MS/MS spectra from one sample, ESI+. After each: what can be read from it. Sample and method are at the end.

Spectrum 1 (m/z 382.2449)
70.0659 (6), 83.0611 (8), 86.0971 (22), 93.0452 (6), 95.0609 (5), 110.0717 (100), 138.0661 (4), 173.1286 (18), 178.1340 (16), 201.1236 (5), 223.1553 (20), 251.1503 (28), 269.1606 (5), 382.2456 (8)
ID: [M+H]+ of C18H31N5O4; a weak lead is CCC(C)C(N)C(=O)NC(Cc1cnc[nH]1)C(=O)NC(CC(C)C)C(=O)O or something close to it. Likely class: Polypeptides. Confidence 0.52. Collision energy 27.5.
Peaks:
- 70.0659 C4H8N+
- 83.0611 C4H7N2+
- 86.0971 C5H12N+
- 93.0452 C5H5N2+
- 95.0609 C5H7N2+
- 110.0717 C5H8N3+
- 138.0661 C6H8N3O+
- 173.1286 C8H17N2O2+
- 178.1340 C10H16N3+
- 201.1236 C9H17N2O3+
- 223.1553 C11H19N4O+
- 251.1503 C12H19N4O2+
- 269.1606 C12H21N4O3+
- 382.2456 C18H32N5O4+ (precursor)
Structure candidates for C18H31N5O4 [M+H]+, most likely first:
- 15% CC(C)CC(N)C(=O)NC(Cc1cnc[nH]1)C(=O)NC(CC(C)C)C(=O)O
- 9% CCC(C)C(NC(=O)C(Cc1cnc[nH]1)NC(=O)C(N)CC(C)C)C(=O)O
- 5% CCC(C)C(N)C(=O)NC(Cc1cnc[nH]1)C(=O)NC(CC(C)C)C(=O)O
- 4% CCC(C)C(N)C(=O)NC(Cc1cnc[nH]1)C(=O)NC(C(=O)O)C(C)CC
- 67% something else

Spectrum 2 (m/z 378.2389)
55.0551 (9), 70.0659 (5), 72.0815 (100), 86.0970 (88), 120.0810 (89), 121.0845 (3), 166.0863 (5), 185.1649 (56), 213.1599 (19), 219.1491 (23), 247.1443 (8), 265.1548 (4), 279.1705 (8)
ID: [M+H]+ of C20H31N3O4; a weak lead is Val-Ile-Phe, CCC(C)C(NC(=O)C(N)C(C)C)C(=O)NC(Cc1ccccc1)C(=O)O or something close to it. Likely class: Polypeptides. Confidence 0.52. Collision energy 27.5.
Peaks:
- 55.0551 C4H7+
- 70.0659 C4H8N+
- 72.0815 C4H10N+
- 86.0970 C5H12N+
- 120.0810 C8H10N+
- 166.0863 C9H12NO2+
- 185.1649 C10H21N2O+
- 213.1599 C11H21N2O2+
- 219.1491 C13H19N2O+
- 247.1443 C14H19N2O2+
- 265.1548 C14H21N2O3+
- 279.1705 C15H23N2O3+ loss of C5H9NO
Structure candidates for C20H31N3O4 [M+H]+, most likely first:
- 19% Val-Leu-Phe, CC(C)CC(NC(=O)C(N)C(C)C)C(=O)NC(Cc1ccccc1)C(=O)O
- 8% Val-Ile-Phe, CCC(C)C(NC(=O)C(N)C(C)C)C(=O)NC(Cc1ccccc1)C(=O)O
- 73% something else

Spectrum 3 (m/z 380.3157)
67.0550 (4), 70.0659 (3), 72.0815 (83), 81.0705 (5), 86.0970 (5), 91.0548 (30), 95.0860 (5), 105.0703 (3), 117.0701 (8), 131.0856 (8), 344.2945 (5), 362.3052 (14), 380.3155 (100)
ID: C23H42NO3+; most likely C23H41NO3 as [M+H]+. No structure assigned. Confidence 0.79. Collision energy 27.5.
Peaks:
- 67.0550 C5H7+
- 72.0815 C4H10N+
- 81.0705 C6H9+
- 86.0970 C5H12N+
- 91.0548 C7H7+
- 95.0860 C7H11+
- 117.0701 C9H9+
- 131.0856 C10H11+
- 344.2945 C23H38NO+ loss of 2 H2O
- 362.3052 C23H40NO2+ loss of H2O
- 380.3155 C23H42NO3+ (precursor)

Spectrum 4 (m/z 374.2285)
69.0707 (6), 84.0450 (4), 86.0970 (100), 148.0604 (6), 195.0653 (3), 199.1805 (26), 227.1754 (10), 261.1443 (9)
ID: [M+H]+ of C17H31N3O6; a weak lead is Ile-Ile-Glu, CCC(C)C(N)C(=O)NC(C(=O)NC(CCC(=O)O)C(=O)O)C(C)CC or something close to it. Confidence 0.51. Collision energy 27.5.
Peaks:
- 69.0707 C5H9+
- 86.0970 C5H12N+
- 148.0604 C5H10NO4+
- 199.1805 C11H23N2O+
- 227.1754 C12H23N2O2+
- 261.1443 C11H21N2O5+
Structure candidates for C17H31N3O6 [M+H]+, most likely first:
- 17% Ile-Ile-Glu, CCC(C)C(N)C(=O)NC(C(=O)NC(CCC(=O)O)C(=O)O)C(C)CC
- 10% Leu-Leu-Glu, CC(C)CC(N)C(=O)NC(CC(C)C)C(=O)NC(CCC(=O)O)C(=O)O
- 7% Ile-Leu-Glu, CCC(C)C(N)C(=O)NC(CC(C)C)C(=O)NC(CCC(=O)O)C(=O)O
- 5% Leu-Ile-Glu, CCC(C)C(NC(=O)C(N)CC(C)C)C(=O)NC(CCC(=O)O)C(=O)O
- 61% something else

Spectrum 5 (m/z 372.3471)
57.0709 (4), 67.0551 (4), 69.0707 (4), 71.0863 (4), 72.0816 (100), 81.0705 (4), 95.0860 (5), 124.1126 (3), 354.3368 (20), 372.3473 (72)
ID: C22H46NO3+; most likely C22H45NO3 as [M+H]+. No structure assigned. Confidence 0.87. Collision energy 27.5.
Peaks:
- 57.0709 C4H9+
- 72.0816 C4H10N+
- 81.0705 C6H9+
- 95.0860 C7H11+
- 354.3368 C22H44NO2+ loss of H2O
- 372.3473 C22H46NO3+ (precursor)

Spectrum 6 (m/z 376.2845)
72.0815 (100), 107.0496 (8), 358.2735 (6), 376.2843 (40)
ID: C23H38NO3+; most likely C23H37NO3 as [M+H]+. No structure assigned. Confidence 0.76. Collision energy 27.5.
Peaks:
- 72.0815 C4H10N+
- 107.0496 C7H7O+
- 376.2843 C23H38NO3+ (precursor)

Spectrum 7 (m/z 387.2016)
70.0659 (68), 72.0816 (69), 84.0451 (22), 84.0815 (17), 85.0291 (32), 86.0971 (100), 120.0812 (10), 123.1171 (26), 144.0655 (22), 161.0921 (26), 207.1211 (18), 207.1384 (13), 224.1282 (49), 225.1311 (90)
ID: Mass differences fit C6H12O6 to 207.1384. Fragments with one fitting formula: 161.0921 C6H13N2O3+, 144.0655 C6H10NO3+, 123.1171 C9H15+, 120.0812 C8H10N+, 86.0971 C5H12N+, 85.0291 C4H5O2+, 84.0815 C5H10N+, 84.0451 C4H6NO+. No confident formula. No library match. Collision energy 27.5.

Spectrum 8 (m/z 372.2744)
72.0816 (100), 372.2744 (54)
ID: C20H38NO5+; most likely C20H37NO5 as [M+H]+. No structure assigned. Confidence 0.71. Collision energy 27.5.
Peaks:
- 72.0816 C4H10N+
- 372.2744 C20H38NO5+ (precursor)

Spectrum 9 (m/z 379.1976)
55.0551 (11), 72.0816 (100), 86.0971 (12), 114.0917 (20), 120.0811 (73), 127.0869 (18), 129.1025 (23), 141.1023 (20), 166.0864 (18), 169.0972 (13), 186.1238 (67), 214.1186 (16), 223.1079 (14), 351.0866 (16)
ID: [M+H]+ of C18H26N4O5; a weak lead is Asn-Val-Phe, CC(C)C(NC(=O)C(N)CC(N)=O)C(=O)NC(Cc1ccccc1)C(=O)O or something close to it. Likely class: Polypeptides. Confidence 0.64. Collision energy 27.5.
Peaks:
- 55.0551 C4H7+
- 72.0816 C4H10N+
- 86.0971 C5H12N+
- 114.0917 C6H12NO+
- 120.0811 C8H10N+
- 127.0869 C6H11N2O+
- 129.1025 C6H13N2O+
- 141.1023 C7H13N2O+
- 166.0864 C9H12NO2+
- 169.0972 C8H13N2O2+
- 186.1238 C8H16N3O2+
- 214.1186 C9H16N3O3+
- 223.1079 C11H15N2O3+
Structure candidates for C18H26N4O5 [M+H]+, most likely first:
- 64% Asn-Val-Phe, CC(C)C(NC(=O)C(N)CC(N)=O)C(=O)NC(Cc1ccccc1)C(=O)O
- 36% something else

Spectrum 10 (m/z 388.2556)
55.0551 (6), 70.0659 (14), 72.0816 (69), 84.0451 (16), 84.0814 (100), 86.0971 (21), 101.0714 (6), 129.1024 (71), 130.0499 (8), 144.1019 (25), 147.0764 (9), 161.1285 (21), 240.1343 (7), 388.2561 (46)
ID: C17H34N5O5+; most likely C17H33N5O5 as [M+H]+. No structure assigned. Likely class: Polypeptides. Confidence 0.94. Collision energy 27.5.
Peaks:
- 55.0551 C4H7+
- 70.0659 C4H8N+
- 72.0816 C4H10N+
- 84.0451 C4H6NO+
- 84.0814 C5H10N+
- 86.0971 C5H12N+
- 101.0714 C4H9N2O+
- 129.1024 C6H13N2O+
- 130.0499 C5H8NO3+
- 144.1019 C7H14NO2+
- 147.0764 C5H11N2O3+
- 161.1285 C7H17N2O2+
- 240.1343 C11H18N3O3+
- 388.2561 C17H34N5O5+ (precursor)
Structure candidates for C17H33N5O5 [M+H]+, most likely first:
- 16% glutaminylisoleucyllysine, CCC(C)C(NC(=O)C(N)CCC(N)=O)C(=O)NC(CCCCN)C(=O)O
- 14% glutaminylleucyllysine, CC(C)CC(NC(=O)C(N)CCC(N)=O)C(=O)NC(CCCCN)C(=O)O
- 70% something else

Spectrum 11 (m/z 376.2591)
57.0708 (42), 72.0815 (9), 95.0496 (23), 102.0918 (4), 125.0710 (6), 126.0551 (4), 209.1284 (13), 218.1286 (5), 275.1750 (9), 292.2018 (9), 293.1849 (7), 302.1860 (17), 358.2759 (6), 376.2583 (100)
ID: Likely CC(C)(C)C(=O)Nc1cc(NC(=O)C(C)(C)C)cc(NC(=O)C(C)(C)C)c1 (C21H33N3O3, [M+H]+). Likely class: Benzene and substituted derivatives. Confidence 0.72. Collision energy 27.5.
Peaks:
- 57.0708 C4H9+
- 72.0815 C4H10N+
- 95.0496 C6H7O+
- 102.0918 C5H12NO+
- 125.0710 C6H9N2O+
- 126.0551 C6H8NO2+
- 209.1284 C11H17N2O2+
- 218.1286 C12H16N3O+
- 292.2018 C16H26N3O2+ loss of C5H8O
- 302.1860 C17H24N3O2+ loss of C4H10O
- 376.2583 C21H34N3O3+ (precursor)
Structure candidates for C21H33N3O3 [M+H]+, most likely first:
- 72% CC(C)(C)C(=O)Nc1cc(NC(=O)C(C)(C)C)cc(NC(=O)C(C)(C)C)c1
- 28% something else

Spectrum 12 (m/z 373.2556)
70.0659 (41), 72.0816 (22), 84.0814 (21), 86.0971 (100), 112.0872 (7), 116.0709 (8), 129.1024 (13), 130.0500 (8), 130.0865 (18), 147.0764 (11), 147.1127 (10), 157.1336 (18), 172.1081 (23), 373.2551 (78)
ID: Tentative composition C16H33N6O4+. Confidence 0.54. Collision energy 27.5.
Peaks:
- 70.0659 C4H8N+
- 72.0816 C4H10N+
- 84.0814 C5H10N+
- 86.0971 C5H12N+
- 112.0872 C5H10N3+
- 116.0709 C5H10NO2+
- 129.1024 C6H13N2O+
- 130.0500 C5H8NO3+
- 130.0865 C6H12NO2+
- 147.0764 C5H11N2O3+
- 147.1127 C6H15N2O2+
- 157.1336 C8H17N2O+
- 172.1081 C7H14N3O2+
- 373.2551 C16H33N6O4+ (precursor)

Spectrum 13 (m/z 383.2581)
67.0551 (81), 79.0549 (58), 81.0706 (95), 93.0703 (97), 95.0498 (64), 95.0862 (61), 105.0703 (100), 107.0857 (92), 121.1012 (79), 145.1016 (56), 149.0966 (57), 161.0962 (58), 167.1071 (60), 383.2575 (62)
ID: Fragments with one fitting formula: 167.1071 C10H15O2+, 149.0966 C10H13O+, 145.1016 C11H13+, 121.1012 C9H13+, 107.0857 C8H11+, 105.0703 C8H9+, 95.0862 C7H11+, 95.0498 C6H7O+, 93.0703 C7H9+. No confident formula. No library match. Collision energy 27.5.

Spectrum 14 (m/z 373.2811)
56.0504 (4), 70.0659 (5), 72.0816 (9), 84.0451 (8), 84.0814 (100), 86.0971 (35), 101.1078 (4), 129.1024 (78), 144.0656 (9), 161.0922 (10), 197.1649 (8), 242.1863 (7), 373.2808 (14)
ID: [M+H]+ of C18H36N4O4; a weak lead is Leu-Lys-Leu, CC(C)CC(N)C(=O)NC(CCCCN)C(=O)NC(CC(C)C)C(=O)O or something close to it. Likely class: Polypeptides. Confidence 0.52. Collision energy 27.5.
Peaks:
- 70.0659 C4H8N+
- 72.0816 C4H10N+
- 84.0451 C4H6NO+
- 84.0814 C5H10N+
- 86.0971 C5H12N+
- 101.1078 C5H13N2+
- 129.1024 C6H13N2O+
- 144.0656 C6H10NO3+
- 161.0922 C6H13N2O3+
- 197.1649 C11H21N2O+
- 242.1863 C12H24N3O2+
- 373.2808 C18H37N4O4+ (precursor)

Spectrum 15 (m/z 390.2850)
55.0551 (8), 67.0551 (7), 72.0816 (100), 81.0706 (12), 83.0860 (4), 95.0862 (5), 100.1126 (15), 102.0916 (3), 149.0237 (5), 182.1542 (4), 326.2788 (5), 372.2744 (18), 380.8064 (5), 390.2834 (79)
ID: Mass differences fit H2O to 372.2744. Fragments with one fitting formula: 100.1126 C6H14N+, 81.0706 C6H9+. No confident formula. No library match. Collision energy 27.5.

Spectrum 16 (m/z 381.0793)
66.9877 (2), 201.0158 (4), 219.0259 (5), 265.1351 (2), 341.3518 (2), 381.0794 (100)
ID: Tentative composition C15H18NaO10+. Confidence 0.89. Collision energy 27.5.
Peaks:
- 201.0158 C9H6NaO4+
- 219.0259 C9H8NaO5+
- 381.0794 C15H18NaO10+ (precursor)

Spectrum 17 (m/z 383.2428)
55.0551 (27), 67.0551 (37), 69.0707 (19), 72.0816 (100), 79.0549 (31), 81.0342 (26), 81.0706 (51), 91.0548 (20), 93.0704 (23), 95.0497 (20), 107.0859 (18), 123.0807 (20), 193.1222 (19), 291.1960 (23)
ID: The ion is C21H35O6+. Confidence 1.00. Collision energy 27.5.
Peaks:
- 55.0551 C4H7+
- 67.0551 C5H7+
- 69.0707 C5H9+
- 79.0549 C6H7+
- 81.0342 C5H5O+
- 81.0706 C6H9+
- 91.0548 C7H7+
- 93.0704 C7H9+
- 95.0497 C6H7O+
- 107.0859 C8H11+
- 123.0807 C8H11O+
- 193.1222 C12H17O2+
- 291.1960 C18H27O3+ loss of C3H8O3

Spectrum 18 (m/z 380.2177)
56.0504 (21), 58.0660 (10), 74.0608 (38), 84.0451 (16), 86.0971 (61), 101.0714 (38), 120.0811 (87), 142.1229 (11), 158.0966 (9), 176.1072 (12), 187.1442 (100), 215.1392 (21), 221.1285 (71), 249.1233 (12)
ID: C19H30N3O5+; most likely C19H29N3O5 as [M+H]+. No structure assigned. Likely class: Polypeptides. Confidence 0.99. Collision energy 27.5.
Peaks:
- 56.0504 C3H6N+
- 58.0660 C3H8N+
- 74.0608 C3H8NO+
- 84.0451 C4H6NO+
- 86.0971 C5H12N+
- 101.0714 C4H9N2O+
- 120.0811 C8H10N+
- 142.1229 C8H16NO+
- 158.0966 C11H12N+
- 176.1072 C11H14NO+
- 187.1442 C9H19N2O2+
- 215.1392 C10H19N2O3+
- 221.1285 C12H17N2O2+
- 249.1233 C13H17N2O3+
Structure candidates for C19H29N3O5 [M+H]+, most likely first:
- 16% Thr-Phe-Ile, CCC(C)C(NC(=O)C(Cc1ccccc1)NC(=O)C(N)C(C)O)C(=O)O
- 5% Thr-Phe-Leu, CC(C)CC(NC(=O)C(Cc1ccccc1)NC(=O)C(N)C(C)O)C(=O)O
- 79% something else

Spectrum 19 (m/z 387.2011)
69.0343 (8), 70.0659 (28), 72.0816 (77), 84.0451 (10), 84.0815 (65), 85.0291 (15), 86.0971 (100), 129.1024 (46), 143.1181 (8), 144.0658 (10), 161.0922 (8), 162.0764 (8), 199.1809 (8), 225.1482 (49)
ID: Mass differences fit C6H10O5 to 225.1482. Fragments with one fitting formula: 162.0764 C6H12NO4+, 161.0922 C6H13N2O3+, 144.0658 C6H10NO3+, 143.1181 C7H15N2O+, 129.1024 C6H13N2O+, 86.0971 C5H12N+, 84.0815 C5H10N+. No confident formula. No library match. Collision energy 27.5.

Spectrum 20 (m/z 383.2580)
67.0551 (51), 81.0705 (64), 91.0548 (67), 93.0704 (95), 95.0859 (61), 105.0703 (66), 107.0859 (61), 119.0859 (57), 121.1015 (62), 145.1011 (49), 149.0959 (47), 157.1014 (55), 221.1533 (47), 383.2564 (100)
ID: Fragments with one fitting formula: 157.1014 C12H13+, 149.0959 C10H13O+, 145.1011 C11H13+, 121.1015 C9H13+, 119.0859 C9H11+, 107.0859 C8H11+, 105.0703 C8H9+, 95.0859 C7H11+, 93.0704 C7H9+, 91.0548 C7H7+, 81.0705 C6H9+. No confident formula. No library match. Collision energy 27.5.

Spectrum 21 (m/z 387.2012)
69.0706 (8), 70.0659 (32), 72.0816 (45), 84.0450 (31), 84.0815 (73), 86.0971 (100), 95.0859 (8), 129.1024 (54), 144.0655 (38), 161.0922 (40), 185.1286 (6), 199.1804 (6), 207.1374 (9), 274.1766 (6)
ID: Fragments with one fitting formula: 161.0922 C6H13N2O3+, 144.0655 C6H10NO3+, 129.1024 C6H13N2O+, 95.0859 C7H11+, 86.0971 C5H12N+, 84.0815 C5H10N+, 84.0450 C4H6NO+. No confident formula. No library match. Collision energy 27.5.

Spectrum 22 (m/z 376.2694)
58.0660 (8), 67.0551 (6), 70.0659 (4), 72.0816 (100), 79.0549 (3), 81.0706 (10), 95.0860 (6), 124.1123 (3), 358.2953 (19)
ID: C19H38NO6+; most likely C19H37NO6 as [M+H]+. No structure assigned. Confidence 0.72. Collision energy 27.5.
Peaks:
- 58.0660 C3H8N+
- 67.0551 C5H7+
- 70.0659 C4H8N+
- 72.0816 C4H10N+
- 81.0706 C6H9+
- 95.0860 C7H11+
Structure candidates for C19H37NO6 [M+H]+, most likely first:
- 8% CC1CNC(C)C(O)C(C)(O)COC(=O)C(C)C(O)C(C)CC(C)(O)C1
- 4% COC1CCC(C)(O)CCCN(C)C(C)C(O)C(C)(O)COC(=O)C1C
- 4% CC1NC(CCC(O)CCCC(CO)CCC(O)CC(=O)O)CCC1O
- 84% something else

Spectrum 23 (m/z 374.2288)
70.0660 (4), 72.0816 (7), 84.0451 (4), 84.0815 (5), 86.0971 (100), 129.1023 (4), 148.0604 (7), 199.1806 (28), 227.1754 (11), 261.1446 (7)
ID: [M+H]+ of C17H31N3O6; a weak lead is Ile-Ile-Glu, CCC(C)C(N)C(=O)NC(C(=O)NC(CCC(=O)O)C(=O)O)C(C)CC or something close to it. Confidence 0.51. Collision energy 27.5.
Peaks:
- 72.0816 C4H10N+
- 84.0815 C5H10N+
- 86.0971 C5H12N+
- 148.0604 C5H10NO4+
- 199.1806 C11H23N2O+
- 227.1754 C12H23N2O2+
- 261.1446 C11H21N2O5+
Structure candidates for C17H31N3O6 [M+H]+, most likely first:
- 17% Ile-Ile-Glu, CCC(C)C(N)C(=O)NC(C(=O)NC(CCC(=O)O)C(=O)O)C(C)CC
- 10% Leu-Leu-Glu, CC(C)CC(N)C(=O)NC(CC(C)C)C(=O)NC(CCC(=O)O)C(=O)O
- 7% Ile-Leu-Glu, CCC(C)C(N)C(=O)NC(CC(C)C)C(=O)NC(CCC(=O)O)C(=O)O
- 5% Leu-Ile-Glu, CCC(C)C(NC(=O)C(N)CC(C)C)C(=O)NC(CCC(=O)O)C(=O)O
- 61% something else

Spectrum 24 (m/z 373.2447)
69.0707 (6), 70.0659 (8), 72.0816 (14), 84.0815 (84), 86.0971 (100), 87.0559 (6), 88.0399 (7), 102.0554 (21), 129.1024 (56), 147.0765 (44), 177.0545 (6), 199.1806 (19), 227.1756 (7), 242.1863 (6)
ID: [M+H]+ of C17H32N4O5; a weak lead is Ile-Ile-Gln, CCC(C)C(N)C(=O)NC(C(=O)NC(CCC(N)=O)C(=O)O)C(C)CC or something close to it. Confidence 0.52. Collision energy 27.5.
Peaks:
- 69.0707 C5H9+
- 70.0659 C4H8N+
- 72.0816 C4H10N+
- 84.0815 C5H10N+
- 86.0971 C5H12N+
- 87.0559 C3H7N2O+
- 88.0399 C3H6NO2+
- 102.0554 C4H8NO2+
- 129.1024 C6H13N2O+
- 147.0765 C5H11N2O3+
- 177.0545 C10H9O3+
- 199.1806 C11H23N2O+
- 227.1756 C12H23N2O2+
- 242.1863 C12H24N3O2+
Structure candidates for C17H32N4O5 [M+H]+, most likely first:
- 16% Ile-Ile-Gln, CCC(C)C(N)C(=O)NC(C(=O)NC(CCC(N)=O)C(=O)O)C(C)CC
- 5% Ile-Leu-Gln, CCC(C)C(N)C(=O)NC(CC(C)C)C(=O)NC(CCC(N)=O)C(=O)O
- 4% Leu-Ile-Gln, CCC(C)C(NC(=O)C(N)CC(C)C)C(=O)NC(CCC(N)=O)C(=O)O
- 4% Leu-Leu-Gln, CC(C)CC(N)C(=O)NC(CC(C)C)C(=O)NC(CCC(N)=O)C(=O)O
- 71% something else

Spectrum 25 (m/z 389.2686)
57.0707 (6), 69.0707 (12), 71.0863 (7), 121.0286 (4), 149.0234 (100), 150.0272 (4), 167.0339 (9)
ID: C24H37O4+; most likely C24H36O4 as [M+H]+. No structure assigned. Likely class: Benzene and substituted derivatives. Confidence 0.88. Collision energy 27.5.
Peaks:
- 57.0707 C4H9+
- 69.0707 C5H9+
- 71.0863 C5H11+
- 121.0286 C7H5O2+
- 149.0234 C8H5O3+
- 167.0339 C8H7O4+
Structure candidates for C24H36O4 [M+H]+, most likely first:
- 14% 2-O-(2-cyclohexylethyl) 1-O-octyl benzene-1,2-dicarboxylate, CCCCCCCCOC(=O)c1ccccc1C(=O)OCCC1CCCCC1
- 14% CCCCC(CC)COC(=O)c1ccccc1C(=O)OCCC1CCCCC1
- 5% 2-O-(2-ethylcyclohexyl) 1-O-octyl benzene-1,2-dicarboxylate, CCCCCCCCOC(=O)c1ccccc1C(=O)OC1CCCCC1CC
- 67% something else

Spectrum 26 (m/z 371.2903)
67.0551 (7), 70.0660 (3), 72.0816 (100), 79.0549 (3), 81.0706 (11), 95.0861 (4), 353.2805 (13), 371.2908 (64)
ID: Tentative composition C20H39N2O4+. Confidence 0.90. Collision energy 27.5.
Peaks:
- 67.0551 C5H7+
- 72.0816 C4H10N+
- 81.0706 C6H9+
- 353.2805 C20H37N2O3+ loss of H2O
- 371.2908 C20H39N2O4+ (precursor)

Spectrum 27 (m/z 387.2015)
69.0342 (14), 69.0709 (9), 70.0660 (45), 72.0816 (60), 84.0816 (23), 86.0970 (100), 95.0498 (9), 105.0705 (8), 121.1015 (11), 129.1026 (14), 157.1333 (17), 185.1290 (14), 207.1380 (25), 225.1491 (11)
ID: Mass differences fit C6H10O5 to 225.1491, C6H12O6 to 207.1380. Fragments with one fitting formula: 129.1026 C6H13N2O+, 121.1015 C9H13+, 105.0705 C8H9+, 95.0498 C6H7O+, 86.0970 C5H12N+. No confident formula. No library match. Collision energy 27.5.

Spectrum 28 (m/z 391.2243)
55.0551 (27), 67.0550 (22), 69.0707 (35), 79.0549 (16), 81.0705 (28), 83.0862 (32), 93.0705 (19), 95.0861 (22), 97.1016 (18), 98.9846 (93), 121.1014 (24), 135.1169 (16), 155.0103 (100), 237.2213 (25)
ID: Tentative composition C19H36O6P+. Confidence 0.56. Collision energy 27.5.
Peaks:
- 55.0551 C4H7+
- 67.0550 C5H7+
- 69.0707 C5H9+
- 79.0549 C6H7+
- 81.0705 C6H9+
- 83.0862 C6H11+
- 93.0705 C7H9+
- 95.0861 C7H11+
- 97.1016 C7H13+
- 98.9846 H4O4P+
- 121.1014 C9H13+
- 135.1169 C10H15+
- 155.0103 C3H8O5P+
- 237.2213 C16H29O+

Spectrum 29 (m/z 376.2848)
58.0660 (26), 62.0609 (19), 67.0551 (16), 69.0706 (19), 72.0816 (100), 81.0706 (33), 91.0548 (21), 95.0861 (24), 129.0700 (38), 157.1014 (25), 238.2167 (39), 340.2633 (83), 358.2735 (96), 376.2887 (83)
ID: Mass differences fit 2 H2O to 340.2633. Fragments with one fitting formula: 157.1014 C12H13+, 129.0700 C10H9+, 95.0861 C7H11+, 91.0548 C7H7+. No confident formula. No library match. Collision energy 27.5.
